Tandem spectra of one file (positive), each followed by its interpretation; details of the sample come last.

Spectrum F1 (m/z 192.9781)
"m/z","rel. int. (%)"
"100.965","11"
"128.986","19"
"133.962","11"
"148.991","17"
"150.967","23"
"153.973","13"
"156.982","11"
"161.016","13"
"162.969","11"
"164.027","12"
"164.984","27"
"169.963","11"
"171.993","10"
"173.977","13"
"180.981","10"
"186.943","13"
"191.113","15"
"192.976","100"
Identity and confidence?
Mass differences fit CO to 164.984, CH2O to 162.969, C2H2O to 150.967. Retention 63 s.

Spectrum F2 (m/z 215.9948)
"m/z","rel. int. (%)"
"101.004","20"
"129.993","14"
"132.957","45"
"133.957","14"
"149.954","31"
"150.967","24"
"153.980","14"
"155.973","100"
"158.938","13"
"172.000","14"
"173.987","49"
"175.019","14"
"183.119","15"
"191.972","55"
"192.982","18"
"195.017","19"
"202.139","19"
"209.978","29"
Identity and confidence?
Reads as inorganic or metal-containing ion. This scan alone may not settle the call. Retention 64 s.

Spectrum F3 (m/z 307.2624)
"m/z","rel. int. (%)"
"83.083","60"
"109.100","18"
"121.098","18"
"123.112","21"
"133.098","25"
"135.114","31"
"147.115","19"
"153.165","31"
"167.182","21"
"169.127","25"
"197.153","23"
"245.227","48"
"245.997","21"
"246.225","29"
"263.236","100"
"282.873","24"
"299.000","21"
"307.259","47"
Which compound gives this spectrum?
Tentative composition C20H35O2+. Some main peaks are unassigned, so the spectrum may be mixed. Retention 73 s.

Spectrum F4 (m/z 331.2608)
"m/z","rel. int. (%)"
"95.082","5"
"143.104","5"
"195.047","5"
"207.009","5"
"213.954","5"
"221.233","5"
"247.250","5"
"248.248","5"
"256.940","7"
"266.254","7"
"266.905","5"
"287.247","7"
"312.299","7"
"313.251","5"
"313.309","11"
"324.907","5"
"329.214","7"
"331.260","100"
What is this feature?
Ion formula C20H36NaO2+; adduct and structure open. This ion alone may not settle the call. Retention 76 s.

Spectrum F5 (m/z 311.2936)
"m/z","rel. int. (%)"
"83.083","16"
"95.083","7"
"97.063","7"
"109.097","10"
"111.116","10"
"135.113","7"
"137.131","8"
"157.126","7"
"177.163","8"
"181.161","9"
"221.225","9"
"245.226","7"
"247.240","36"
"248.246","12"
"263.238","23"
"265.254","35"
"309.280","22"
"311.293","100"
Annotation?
Probably FA 18:1 ethyl ester, C20H38O2, as [M+H]+. Retention 83 s.
Fragment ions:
311.293 = precursor
265.254 = C18H33O+ loss of C2H6O
263.238 = C18H31O+ loss of C2H8O
247.240 = C18H31+ loss of C2H8O2
245.226 = C18H29+ loss of C2H10O2
221.225 = C16H29+ loss of C4H10O2
137.131 = C10H17+
111.116 = C8H15+
97.063 = C6H9O+

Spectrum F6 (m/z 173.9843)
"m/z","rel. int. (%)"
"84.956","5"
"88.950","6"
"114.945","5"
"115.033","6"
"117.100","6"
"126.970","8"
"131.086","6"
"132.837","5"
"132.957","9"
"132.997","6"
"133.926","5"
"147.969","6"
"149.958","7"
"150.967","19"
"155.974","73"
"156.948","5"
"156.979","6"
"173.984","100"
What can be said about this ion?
Reads as inorganic or metal-containing ion. This scan alone may not settle the call. Retention 84 s.

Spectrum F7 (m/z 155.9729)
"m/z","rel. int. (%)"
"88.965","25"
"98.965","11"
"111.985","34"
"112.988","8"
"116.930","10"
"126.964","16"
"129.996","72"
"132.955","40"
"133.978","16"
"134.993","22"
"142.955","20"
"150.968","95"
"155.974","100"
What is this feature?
Reads as inorganic or metal-containing ion. Retention 89 s.

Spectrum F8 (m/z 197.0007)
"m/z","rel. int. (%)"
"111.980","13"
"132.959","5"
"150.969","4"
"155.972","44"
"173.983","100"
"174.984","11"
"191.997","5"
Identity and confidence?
Reads as inorganic or metal-containing ion. Retention 90 s.

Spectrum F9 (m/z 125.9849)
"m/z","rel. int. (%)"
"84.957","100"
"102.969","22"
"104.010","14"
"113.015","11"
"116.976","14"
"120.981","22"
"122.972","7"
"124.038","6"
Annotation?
Probably not a sample metabolite as such: calcium adduct ion, CaC3H4NO2+. Retention 91 s.

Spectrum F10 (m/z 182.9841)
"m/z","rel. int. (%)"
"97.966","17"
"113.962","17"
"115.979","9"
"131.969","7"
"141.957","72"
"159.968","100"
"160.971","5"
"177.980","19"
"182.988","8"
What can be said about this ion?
Reads as inorganic or metal-containing ion. Retention 96 s.

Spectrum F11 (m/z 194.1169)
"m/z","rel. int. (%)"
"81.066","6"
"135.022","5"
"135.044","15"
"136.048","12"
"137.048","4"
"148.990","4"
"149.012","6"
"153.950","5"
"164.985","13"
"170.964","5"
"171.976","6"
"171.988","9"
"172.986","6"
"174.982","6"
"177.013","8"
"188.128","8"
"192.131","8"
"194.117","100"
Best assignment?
Tentative composition C11H16NO2+. This scan alone may not settle the call. Retention 96 s.

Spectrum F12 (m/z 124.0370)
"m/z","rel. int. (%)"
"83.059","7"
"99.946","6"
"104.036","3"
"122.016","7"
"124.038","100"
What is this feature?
Reads as inorganic or metal-containing ion. This scan alone may not settle the call. Retention 103 s.

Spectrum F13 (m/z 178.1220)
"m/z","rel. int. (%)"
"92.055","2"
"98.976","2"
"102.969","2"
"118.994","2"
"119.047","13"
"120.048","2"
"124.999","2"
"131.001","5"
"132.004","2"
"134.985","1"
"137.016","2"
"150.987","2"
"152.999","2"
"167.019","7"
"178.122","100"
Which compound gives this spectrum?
Ion formula C11H16NO+; adduct and structure open. This scan alone may not settle the call. Retention 104 s.

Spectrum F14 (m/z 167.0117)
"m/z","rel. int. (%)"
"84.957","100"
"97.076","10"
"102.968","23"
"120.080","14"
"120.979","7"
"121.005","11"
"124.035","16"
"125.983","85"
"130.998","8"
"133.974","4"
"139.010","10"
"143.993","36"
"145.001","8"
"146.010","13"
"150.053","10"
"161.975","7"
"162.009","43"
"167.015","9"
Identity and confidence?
Reads as inorganic or metal-containing ion. Retention 107 s.

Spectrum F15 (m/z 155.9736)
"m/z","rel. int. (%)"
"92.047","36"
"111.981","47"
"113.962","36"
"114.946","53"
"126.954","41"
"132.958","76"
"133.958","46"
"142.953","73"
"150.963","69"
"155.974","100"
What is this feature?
Reads as inorganic or metal-containing ion. This scan alone may not settle the call. Retention 122 s.

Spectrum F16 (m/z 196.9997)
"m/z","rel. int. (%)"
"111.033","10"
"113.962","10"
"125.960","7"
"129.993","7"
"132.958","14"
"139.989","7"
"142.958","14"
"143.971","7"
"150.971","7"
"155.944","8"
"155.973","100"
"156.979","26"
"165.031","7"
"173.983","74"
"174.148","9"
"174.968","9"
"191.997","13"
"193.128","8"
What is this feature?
Reads as inorganic or metal-containing ion. Retention 125 s.

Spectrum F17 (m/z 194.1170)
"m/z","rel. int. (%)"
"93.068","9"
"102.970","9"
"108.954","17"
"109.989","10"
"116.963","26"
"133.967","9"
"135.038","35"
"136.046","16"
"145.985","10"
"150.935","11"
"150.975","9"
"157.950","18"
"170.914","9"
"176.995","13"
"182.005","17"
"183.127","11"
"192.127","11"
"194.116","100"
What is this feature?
Ion formula C11H16NO2+; adduct and structure open. This scan alone may not settle the call. Some main peaks are unassigned, so the spectrum may be mixed. Retention 127 s.

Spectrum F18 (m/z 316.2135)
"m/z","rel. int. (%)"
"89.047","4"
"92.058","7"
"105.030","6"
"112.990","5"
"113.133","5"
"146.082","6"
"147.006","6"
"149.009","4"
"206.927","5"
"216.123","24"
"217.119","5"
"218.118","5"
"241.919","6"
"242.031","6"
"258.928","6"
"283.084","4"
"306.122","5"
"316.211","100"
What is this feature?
Ion formula C16H30NO5+; adduct and structure open. This scan alone may not settle the call. Retention 130 s.

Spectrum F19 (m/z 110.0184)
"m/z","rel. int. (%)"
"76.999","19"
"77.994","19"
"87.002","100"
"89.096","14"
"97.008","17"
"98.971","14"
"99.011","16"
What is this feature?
Probably not a sample metabolite as such: magnesium adduct ion, MgC2H7O2Na+. This scan alone may not settle the call. Retention 131 s.

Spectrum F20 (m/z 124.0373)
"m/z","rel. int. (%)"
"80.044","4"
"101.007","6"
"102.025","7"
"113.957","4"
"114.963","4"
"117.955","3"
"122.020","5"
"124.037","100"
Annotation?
Reads as inorganic or metal-containing ion. This scan alone may not settle the call. Retention 135 s.

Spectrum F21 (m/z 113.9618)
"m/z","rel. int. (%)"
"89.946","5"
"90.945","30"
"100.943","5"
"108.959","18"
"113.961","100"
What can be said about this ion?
Reads as inorganic or metal-containing ion. Retention 148 s.

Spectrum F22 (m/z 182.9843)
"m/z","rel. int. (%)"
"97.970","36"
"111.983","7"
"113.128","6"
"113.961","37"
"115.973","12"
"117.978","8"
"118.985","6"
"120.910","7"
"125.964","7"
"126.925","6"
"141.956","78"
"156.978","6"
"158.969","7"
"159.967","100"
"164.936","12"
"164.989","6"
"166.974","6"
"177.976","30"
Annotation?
Reads as inorganic or metal-containing ion. Retention 160 s.

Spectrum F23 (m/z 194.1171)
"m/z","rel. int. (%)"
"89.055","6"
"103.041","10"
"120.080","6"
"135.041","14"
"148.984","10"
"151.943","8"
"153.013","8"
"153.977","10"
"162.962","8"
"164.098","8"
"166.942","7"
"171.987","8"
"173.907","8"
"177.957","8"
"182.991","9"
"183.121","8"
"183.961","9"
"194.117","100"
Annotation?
Tentative composition C11H16NO2+. This scan alone may not settle the call. Retention 161 s.

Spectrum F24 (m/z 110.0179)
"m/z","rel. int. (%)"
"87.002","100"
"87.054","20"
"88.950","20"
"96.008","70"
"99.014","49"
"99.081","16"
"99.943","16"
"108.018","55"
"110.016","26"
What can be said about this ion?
Probably not a sample metabolite as such: magnesium adduct ion, MgC2H7O2Na+. This scan alone may not settle the call. Retention 172 s.

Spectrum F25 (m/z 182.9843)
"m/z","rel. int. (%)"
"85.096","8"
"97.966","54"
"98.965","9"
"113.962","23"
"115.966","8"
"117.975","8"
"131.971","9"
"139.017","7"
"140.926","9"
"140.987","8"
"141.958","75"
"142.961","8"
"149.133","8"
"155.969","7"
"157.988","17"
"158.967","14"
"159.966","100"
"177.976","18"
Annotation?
Reads as inorganic or metal-containing ion. Retention 181 s.

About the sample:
MS platform: maXis
Study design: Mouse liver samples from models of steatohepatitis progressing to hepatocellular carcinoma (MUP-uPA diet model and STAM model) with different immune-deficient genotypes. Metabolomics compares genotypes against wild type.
Run type: blank
Study: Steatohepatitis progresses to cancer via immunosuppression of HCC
